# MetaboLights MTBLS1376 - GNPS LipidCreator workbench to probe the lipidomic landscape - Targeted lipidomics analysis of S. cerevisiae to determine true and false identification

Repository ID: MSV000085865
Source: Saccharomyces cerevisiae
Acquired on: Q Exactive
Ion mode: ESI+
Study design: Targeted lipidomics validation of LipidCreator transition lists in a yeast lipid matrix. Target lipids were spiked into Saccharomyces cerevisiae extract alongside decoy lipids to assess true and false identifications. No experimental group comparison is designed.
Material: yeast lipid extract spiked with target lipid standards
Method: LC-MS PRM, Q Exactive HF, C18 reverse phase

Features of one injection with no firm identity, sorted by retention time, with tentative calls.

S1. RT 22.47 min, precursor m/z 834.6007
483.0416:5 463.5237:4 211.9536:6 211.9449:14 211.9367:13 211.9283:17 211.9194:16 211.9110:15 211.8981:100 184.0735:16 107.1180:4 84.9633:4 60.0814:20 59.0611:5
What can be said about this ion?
Best ion formula, uncertain: C48H85NO8P+. Much of the strong signal is not assigned to this ion.

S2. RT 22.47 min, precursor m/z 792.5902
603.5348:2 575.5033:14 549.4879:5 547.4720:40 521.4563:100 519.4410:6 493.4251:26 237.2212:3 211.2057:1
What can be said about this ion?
Best ion formula, uncertain: C46H83NO7P+. Another ion of the same compound would help confirm this.
Peak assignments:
  m/z 493.4251 C31H57O4+
  m/z 519.4410 C33H59O4+
  m/z 521.4563 C33H61O4+
  m/z 547.4720 C35H63O4+
  m/z 549.4879 C35H65O4+
  m/z 575.5033 C37H67O4+

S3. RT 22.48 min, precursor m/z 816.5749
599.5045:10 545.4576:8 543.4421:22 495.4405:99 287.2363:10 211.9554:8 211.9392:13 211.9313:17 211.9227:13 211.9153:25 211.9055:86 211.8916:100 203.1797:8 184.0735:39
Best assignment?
Best ion formula, uncertain: C44H83NO10P+. This scan alone may not settle the call. Much of the strong signal is not assigned to this ion.

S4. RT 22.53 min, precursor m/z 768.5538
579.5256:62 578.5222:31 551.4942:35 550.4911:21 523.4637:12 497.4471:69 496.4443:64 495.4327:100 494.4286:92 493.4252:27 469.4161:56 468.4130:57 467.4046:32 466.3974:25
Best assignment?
Tentatively the lipid PA 40:5 (C43H75O8P, [M+NH4]+).

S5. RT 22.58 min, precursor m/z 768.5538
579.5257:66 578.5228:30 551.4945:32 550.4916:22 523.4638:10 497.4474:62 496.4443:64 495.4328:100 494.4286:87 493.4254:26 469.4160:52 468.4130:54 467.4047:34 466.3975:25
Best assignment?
Tentatively the lipid PA 40:5 (C43H75O8P, [M+NH4]+).
Peak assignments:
  m/z 493.4254 C31H57O4+

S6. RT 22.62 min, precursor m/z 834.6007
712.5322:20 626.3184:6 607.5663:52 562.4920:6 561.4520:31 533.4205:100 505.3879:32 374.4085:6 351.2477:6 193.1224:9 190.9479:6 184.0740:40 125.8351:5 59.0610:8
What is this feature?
Probably PC 40:6, C48H84NO8P, as [M+H]+.
Peak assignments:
  m/z 193.1224 C12H17O2+
  m/z 505.3879 C31H53O5+
  m/z 533.4205 C33H57O5+
  m/z 561.4520 C35H61O5+
  m/z 607.5663 C39H75O4+
  m/z 712.5322 C47H70NO4+

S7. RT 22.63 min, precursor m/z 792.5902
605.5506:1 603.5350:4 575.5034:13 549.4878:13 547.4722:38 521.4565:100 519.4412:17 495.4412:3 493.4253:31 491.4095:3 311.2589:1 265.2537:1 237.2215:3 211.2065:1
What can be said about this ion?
Best ion formula, uncertain: C46H83NO7P+. Another ion of the same compound would help confirm this.
Peak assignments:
  m/z 493.4253 C31H57O4+
  m/z 519.4412 C33H59O4+
  m/z 521.4565 C33H61O4+
  m/z 547.4722 C35H63O4+
  m/z 549.4878 C35H65O4+
  m/z 575.5034 C37H67O4+

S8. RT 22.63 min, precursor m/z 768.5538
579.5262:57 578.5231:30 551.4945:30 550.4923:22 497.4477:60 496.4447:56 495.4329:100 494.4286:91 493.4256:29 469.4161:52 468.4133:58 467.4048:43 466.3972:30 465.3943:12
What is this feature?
Tentatively the lipid PA 40:5 (C43H75O8P, [M+NH4]+).
Peak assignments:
  m/z 465.3943 C29H53O4+
  m/z 493.4256 C31H57O4+

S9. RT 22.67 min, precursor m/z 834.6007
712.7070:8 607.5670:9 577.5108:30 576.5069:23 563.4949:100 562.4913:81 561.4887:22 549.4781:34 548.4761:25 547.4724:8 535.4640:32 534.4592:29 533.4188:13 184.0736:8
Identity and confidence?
Best ion formula, uncertain: C48H85NO8P+.

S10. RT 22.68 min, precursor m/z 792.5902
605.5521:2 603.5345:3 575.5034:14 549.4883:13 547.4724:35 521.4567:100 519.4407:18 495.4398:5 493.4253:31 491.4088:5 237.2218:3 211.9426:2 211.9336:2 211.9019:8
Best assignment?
Best ion formula, uncertain: C46H83NO7P+. This spectrum alone may not be enough to confirm it.
Peak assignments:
  m/z 491.4088 C31H55O4+
  m/z 493.4253 C31H57O4+
  m/z 495.4398 C31H59O4+
  m/z 519.4407 C33H59O4+
  m/z 521.4567 C33H61O4+
  m/z 547.4724 C35H63O4+
  m/z 549.4883 C35H65O4+
  m/z 575.5034 C37H67O4+

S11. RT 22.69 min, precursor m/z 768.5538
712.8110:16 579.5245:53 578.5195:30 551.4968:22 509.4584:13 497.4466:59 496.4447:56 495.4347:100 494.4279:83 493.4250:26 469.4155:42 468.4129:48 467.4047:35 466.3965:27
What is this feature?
Best ion formula, uncertain: C43H79NO8P+.

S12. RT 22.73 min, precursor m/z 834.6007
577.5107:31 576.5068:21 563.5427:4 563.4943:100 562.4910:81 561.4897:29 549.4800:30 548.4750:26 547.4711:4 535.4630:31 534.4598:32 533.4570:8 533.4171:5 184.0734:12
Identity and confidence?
Tentatively the lipid PC 40:6 (C48H84NO8P, [M+H]+).
Peak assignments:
  m/z 533.4570 C34H61O4+
  m/z 547.4711 C35H63O4+
  m/z 561.4897 C36H65O4+

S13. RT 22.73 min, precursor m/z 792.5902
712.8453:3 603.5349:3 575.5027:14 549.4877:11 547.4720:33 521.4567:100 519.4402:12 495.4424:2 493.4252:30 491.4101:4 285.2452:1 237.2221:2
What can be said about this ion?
Best ion formula, uncertain: C46H83NO7P+. Another ion of the same compound would help confirm this.
Peak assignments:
  m/z 493.4252 C31H57O4+
  m/z 519.4402 C33H59O4+
  m/z 521.4567 C33H61O4+
  m/z 547.4720 C35H63O4+
  m/z 549.4877 C35H65O4+
  m/z 575.5027 C37H67O4+

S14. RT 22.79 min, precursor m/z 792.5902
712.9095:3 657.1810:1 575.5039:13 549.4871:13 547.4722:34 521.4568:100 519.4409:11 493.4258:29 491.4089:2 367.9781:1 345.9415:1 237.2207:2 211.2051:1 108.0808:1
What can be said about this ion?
Best ion formula, uncertain: C46H83NO7P+. Another ion of the same compound would help confirm this.
Peak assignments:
  m/z 493.4258 C31H57O4+
  m/z 519.4409 C33H59O4+
  m/z 521.4568 C33H61O4+
  m/z 547.4722 C35H63O4+
  m/z 549.4871 C35H65O4+
  m/z 575.5039 C37H67O4+

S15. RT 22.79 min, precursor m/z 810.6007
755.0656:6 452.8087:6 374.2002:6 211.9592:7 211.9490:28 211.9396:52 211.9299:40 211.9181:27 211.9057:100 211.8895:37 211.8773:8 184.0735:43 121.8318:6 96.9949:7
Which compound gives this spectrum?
Ion formula C46H85NO8P+; adduct and structure open. Much of the strong signal is not assigned to this ion.

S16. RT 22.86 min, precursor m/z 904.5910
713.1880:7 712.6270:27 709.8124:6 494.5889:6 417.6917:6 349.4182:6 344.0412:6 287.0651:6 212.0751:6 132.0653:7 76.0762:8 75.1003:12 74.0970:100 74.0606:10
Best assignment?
Small ions: 132.0653 C5H10NO3+, 76.0762 C3H10NO+. No confident formula. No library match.

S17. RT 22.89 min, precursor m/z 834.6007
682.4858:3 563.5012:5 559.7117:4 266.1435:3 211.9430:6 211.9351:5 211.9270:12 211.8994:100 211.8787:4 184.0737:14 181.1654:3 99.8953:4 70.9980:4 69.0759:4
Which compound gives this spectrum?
Best ion formula, uncertain: C48H85NO8P+. Much of the strong signal is not assigned to this ion.

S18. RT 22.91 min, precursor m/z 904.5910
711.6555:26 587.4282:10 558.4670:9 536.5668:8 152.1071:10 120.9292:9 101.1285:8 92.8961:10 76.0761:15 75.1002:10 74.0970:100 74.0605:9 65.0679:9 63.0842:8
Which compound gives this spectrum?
Small ions: 152.1071 C9H14NO+, 76.0761 C3H10NO+, 74.0605 C3H8NO+. No confident formula. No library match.

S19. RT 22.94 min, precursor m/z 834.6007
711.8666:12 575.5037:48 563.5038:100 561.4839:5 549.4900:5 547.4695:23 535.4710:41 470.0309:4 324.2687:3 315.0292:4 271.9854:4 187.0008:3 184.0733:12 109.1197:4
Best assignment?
Best ion formula, uncertain: C48H85NO8P+.
Peak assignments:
  m/z 535.4710 C34H63O4+
  m/z 563.5038 C36H67O4+
  m/z 575.5037 C37H67O4+

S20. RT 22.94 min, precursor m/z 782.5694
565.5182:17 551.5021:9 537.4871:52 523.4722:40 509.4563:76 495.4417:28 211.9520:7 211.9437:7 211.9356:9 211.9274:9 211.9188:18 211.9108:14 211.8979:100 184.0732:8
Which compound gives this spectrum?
Best ion formula, uncertain: C44H81NO8P+. This scan alone may not settle the call.
Peak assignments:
  m/z 495.4417 C31H59O4+
  m/z 509.4563 C32H61O4+
  m/z 523.4722 C33H63O4+
  m/z 537.4871 C34H65O4+
  m/z 565.5182 C36H69O4+

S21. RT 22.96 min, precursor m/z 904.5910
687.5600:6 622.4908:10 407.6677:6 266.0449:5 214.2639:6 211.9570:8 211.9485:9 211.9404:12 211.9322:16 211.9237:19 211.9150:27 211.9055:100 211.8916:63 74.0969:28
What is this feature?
Small ions: 74.0969 C4H12N+. No confident formula. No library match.

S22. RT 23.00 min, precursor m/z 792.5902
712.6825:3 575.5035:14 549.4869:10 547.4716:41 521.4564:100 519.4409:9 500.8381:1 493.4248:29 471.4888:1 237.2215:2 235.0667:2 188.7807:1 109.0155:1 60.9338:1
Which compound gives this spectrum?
Tentatively the lipid PC 38:4 (C46H84NO8P, [M+H-H2O]+). Another ion of the same compound would help confirm this.
Peak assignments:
  m/z 493.4248 C31H57O4+
  m/z 519.4409 C33H59O4+
  m/z 521.4564 C33H61O4+
  m/z 547.4716 C35H63O4+
  m/z 549.4869 C35H65O4+
  m/z 575.5035 C37H67O4+

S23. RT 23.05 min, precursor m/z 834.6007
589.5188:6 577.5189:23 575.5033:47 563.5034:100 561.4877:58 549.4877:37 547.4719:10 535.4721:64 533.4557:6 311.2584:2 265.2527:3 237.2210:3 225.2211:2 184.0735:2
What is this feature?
Best ion formula, uncertain: C48H85NO8P+.
Peak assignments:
  m/z 533.4557 C34H61O4+
  m/z 535.4721 C34H63O4+
  m/z 547.4719 C35H63O4+
  m/z 549.4877 C35H65O4+
  m/z 561.4877 C36H65O4+
  m/z 563.5034 C36H67O4+
  m/z 575.5033 C37H67O4+
  m/z 577.5189 C37H69O4+
  m/z 589.5188 C38H69O4+

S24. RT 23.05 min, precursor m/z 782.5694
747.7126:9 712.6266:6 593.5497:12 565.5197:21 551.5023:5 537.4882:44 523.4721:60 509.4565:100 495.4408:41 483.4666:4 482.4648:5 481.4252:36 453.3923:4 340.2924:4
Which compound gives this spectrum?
Best ion formula, uncertain: C44H81NO8P+. This scan alone may not settle the call.
Peak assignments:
  m/z 481.4252 C30H57O4+
  m/z 495.4408 C31H59O4+
  m/z 509.4565 C32H61O4+
  m/z 523.4721 C33H63O4+
  m/z 537.4882 C34H65O4+
  m/z 551.5023 C35H67O4+
  m/z 565.5197 C36H69O4+
  m/z 593.5497 C38H73O4+

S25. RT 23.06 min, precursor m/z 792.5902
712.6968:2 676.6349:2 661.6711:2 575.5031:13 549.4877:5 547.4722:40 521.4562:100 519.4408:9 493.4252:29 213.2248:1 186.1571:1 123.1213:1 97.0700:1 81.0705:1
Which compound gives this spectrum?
Best ion formula, uncertain: C46H83NO7P+. Another ion of the same compound would help confirm this.
Peak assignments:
  m/z 493.4252 C31H57O4+
  m/z 519.4408 C33H59O4+
  m/z 521.4562 C33H61O4+
  m/z 547.4722 C35H63O4+
  m/z 549.4877 C35H65O4+
  m/z 575.5031 C37H67O4+

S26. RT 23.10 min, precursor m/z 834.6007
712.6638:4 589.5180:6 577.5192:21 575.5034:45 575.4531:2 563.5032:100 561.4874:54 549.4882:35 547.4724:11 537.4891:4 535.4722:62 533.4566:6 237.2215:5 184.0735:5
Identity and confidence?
Best ion formula, uncertain: C48H85NO8P+.
Peak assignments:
  m/z 237.2215 C16H29O+
  m/z 533.4566 C34H61O4+
  m/z 535.4722 C34H63O4+
  m/z 547.4724 C35H63O4+
  m/z 549.4882 C35H65O4+
  m/z 561.4874 C36H65O4+
  m/z 563.5032 C36H67O4+
  m/z 575.5034 C37H67O4+
  m/z 577.5192 C37H69O4+
  m/z 589.5180 C38H69O4+

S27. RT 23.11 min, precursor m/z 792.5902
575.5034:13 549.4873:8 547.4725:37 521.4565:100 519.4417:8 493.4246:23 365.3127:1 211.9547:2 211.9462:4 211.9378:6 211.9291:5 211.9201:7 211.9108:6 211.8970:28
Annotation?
Best ion formula, uncertain: C46H83NO7P+. Another ion of the same compound would help confirm this.
Peak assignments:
  m/z 493.4246 C31H57O4+
  m/z 519.4417 C33H59O4+
  m/z 521.4565 C33H61O4+
  m/z 547.4725 C35H63O4+
  m/z 549.4873 C35H65O4+
  m/z 575.5034 C37H67O4+

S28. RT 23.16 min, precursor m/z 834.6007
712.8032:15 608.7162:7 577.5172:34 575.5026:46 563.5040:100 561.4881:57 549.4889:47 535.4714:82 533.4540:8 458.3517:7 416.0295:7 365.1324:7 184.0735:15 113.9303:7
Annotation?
Best ion formula, uncertain: C48H85NO8P+.
Peak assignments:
  m/z 535.4714 C34H63O4+
  m/z 549.4889 C35H65O4+
  m/z 561.4881 C36H65O4+
  m/z 563.5040 C36H67O4+
  m/z 575.5026 C37H67O4+

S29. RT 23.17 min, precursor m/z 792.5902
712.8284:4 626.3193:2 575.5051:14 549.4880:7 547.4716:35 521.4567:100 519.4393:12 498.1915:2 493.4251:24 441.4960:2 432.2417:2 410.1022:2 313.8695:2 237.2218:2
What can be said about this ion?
Best ion formula, uncertain: C46H83NO7P+. Another ion of the same compound would help confirm this.
Peak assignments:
  m/z 493.4251 C31H57O4+
  m/z 521.4567 C33H61O4+
  m/z 547.4716 C35H63O4+
  m/z 549.4880 C35H65O4+
  m/z 575.5051 C37H67O4+
